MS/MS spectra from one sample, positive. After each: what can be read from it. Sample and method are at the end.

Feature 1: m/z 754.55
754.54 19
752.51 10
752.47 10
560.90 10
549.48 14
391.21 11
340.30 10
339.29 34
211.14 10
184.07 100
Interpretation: A weak lead: SM 36:6;O3, C41H73N2O7P, [M+NH4]+. Retention 531 s.

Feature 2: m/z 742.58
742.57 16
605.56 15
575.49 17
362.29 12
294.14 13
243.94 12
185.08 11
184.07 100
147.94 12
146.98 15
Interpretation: Ion formula probably C41H81N3O6P+. Retention 579 s.

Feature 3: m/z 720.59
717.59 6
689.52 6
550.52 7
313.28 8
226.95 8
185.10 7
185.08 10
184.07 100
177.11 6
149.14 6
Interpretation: Ion formula probably C40H83NO7P+. Retention 583 s.

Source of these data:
Organism listed for the study: Homo sapiens
Instrument: maXis
Preparation in this study: Samples extracted with ethyl acetate or methanol; analysed by LC-MS/MS on a maXis qTOF instrument.
Clinical group: cystic fibrosis
Extract: ethyl acetate
Project: Lung cysticFibrosis tandemMS
